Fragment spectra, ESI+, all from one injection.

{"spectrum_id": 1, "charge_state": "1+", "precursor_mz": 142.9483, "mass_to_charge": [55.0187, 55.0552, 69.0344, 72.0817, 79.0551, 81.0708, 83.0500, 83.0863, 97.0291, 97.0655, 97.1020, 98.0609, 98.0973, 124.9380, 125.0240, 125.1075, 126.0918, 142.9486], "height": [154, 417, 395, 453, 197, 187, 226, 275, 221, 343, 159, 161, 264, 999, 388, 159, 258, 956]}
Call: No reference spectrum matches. No formula scored well. Mass differences fit H2O to 124.9380. Observed at 0.5 min.

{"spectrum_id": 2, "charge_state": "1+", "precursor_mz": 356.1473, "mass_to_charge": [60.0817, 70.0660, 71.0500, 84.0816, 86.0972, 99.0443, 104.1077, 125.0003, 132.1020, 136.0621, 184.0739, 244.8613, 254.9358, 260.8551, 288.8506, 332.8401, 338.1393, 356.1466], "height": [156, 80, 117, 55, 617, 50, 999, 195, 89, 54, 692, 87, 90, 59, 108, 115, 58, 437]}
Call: A weak lead: LPC 5:1;O, C13H26NO8P, [M+H]+. (p = 0.53). Observed at 0.5 min.
Fragment ions: 60.0817 C3H10N+; 70.0660 C4H8N+; 71.0500 C4H7O+; 84.0816 C5H10N+; 86.0972 C5H12N+; 99.0443 C5H7O2+; 104.1077 C5H14NO+; 125.0003 C2H6O4P+; 132.1020 C6H14NO2+; 136.0621 C4H10NO4+; 184.0739 C5H15NO4P+; 338.1393 C13H25NO7P+; 356.1466 C13H27NO8P+ precursor

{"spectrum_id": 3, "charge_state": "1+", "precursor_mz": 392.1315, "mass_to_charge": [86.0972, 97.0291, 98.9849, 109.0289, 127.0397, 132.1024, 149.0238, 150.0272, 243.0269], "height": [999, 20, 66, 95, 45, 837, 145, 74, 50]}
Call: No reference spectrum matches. Candidate ion formulas, none certain: C17H23NNaO8+ (score 0.18, explains 85%). Fragments with one fitting formula: 109.0289 C6H5O2+, 86.0972 C5H12N+. Observed at 0.4 min.

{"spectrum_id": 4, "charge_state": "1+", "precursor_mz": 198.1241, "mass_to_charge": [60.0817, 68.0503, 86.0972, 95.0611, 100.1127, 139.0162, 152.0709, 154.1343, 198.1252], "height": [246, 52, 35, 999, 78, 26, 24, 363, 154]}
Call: Likely Hercynine, C[N+](C)(C)C(Cc1cnc[nH]1)C(=O)[O-] (C9H15N3O2, [M+H]+). (p = 0.70). Observed at 0.5 min.
Fragment ions: 60.0817 C3H10N+ protonated trimethylamine; 68.0503 C4H6N+; 95.0611 C5H7N2+; 100.1127 C6H14N+; 154.1343 C8H16N3+; 198.1252 C9H16N3O2+ precursor
Candidates for C9H15N3O2 [M+H]+, with the chance of each: 70% Hercynine, C[N+](C)(C)C(Cc1cnc[nH]1)C(=O)[O-]; 30% not listed

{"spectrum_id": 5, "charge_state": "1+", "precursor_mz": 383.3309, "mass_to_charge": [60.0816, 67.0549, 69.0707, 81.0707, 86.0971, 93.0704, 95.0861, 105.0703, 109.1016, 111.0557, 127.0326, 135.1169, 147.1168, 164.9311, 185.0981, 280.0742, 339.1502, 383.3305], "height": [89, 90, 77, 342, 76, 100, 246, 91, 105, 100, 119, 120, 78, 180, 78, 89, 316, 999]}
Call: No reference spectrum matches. No formula scored well. Fragments with one fitting formula: 111.0557 C5H7N2O+, 109.1016 C8H13+, 105.0703 C8H9+, 95.0861 C7H11+, 93.0704 C7H9+, 86.0971 C5H12N+, 81.0707 C6H9+, 69.0707 C5H9+, 67.0549 C5H7+, 60.0816 C3H10N+. Observed at 0.5 min.

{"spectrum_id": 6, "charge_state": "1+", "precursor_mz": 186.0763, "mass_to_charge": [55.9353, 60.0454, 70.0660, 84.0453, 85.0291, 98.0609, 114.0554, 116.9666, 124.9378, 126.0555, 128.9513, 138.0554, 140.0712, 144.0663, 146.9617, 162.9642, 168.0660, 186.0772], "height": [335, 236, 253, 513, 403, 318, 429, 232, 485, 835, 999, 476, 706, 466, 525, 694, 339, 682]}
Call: Ion formula probably C8H12NO4+. (p = 0.65). Observed at 0.5 min.
Fragment ions: 60.0454 C2H6NO+; 70.0660 C4H8N+; 84.0453 C4H6NO+; 85.0291 C4H5O2+; 98.0609 C5H8NO+; 114.0554 C5H8NO2+; 126.0555 C6H8NO2+; 138.0554 C7H8NO2+; 140.0712 C7H10NO2+; 144.0663 C6H10NO3+; 168.0660 C8H10NO3+; 186.0772 C8H12NO4+ precursor

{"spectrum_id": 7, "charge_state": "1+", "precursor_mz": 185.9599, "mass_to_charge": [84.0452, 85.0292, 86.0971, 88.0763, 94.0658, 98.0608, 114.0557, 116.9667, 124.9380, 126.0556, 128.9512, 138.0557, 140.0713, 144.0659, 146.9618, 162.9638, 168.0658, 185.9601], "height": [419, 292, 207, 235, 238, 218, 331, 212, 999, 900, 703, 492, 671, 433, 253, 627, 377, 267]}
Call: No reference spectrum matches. No formula scored well. Observed at 0.5 min.

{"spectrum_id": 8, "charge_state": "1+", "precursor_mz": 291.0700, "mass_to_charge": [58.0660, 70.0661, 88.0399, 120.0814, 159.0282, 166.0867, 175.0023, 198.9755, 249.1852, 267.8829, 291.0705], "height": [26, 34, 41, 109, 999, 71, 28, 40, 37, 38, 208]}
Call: Likely Inosine, O=c1nc[nH]c2c1ncn2C1OC(CO)C(O)C1O (C10H12N4O5, [M+Na]+). (p = 0.83). Observed at 0.5 min.
Fragment ions: 88.0399 C3H6NO2+; 120.0814 C8H10N+; 159.0282 C5H4N4NaO+; 166.0867 C9H12NO2+; 291.0705 C10H12N4NaO5+ precursor
Candidates for C10H12N4O5 [M+Na]+, with the chance of each: 83% Inosine, O=c1nc[nH]c2c1ncn2C1OC(CO)C(O)C1O; 17% not listed

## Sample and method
Organism: Mus musculus
Acquired on: Q Exactive Plus
Material: lung tissue
Method: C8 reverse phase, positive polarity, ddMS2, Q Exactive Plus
Health: influenza
Treatment: influenza A virus infection
Extract: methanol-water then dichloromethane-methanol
Latitude and longitude as deposited: 35.19 N, 97.44 W
Title: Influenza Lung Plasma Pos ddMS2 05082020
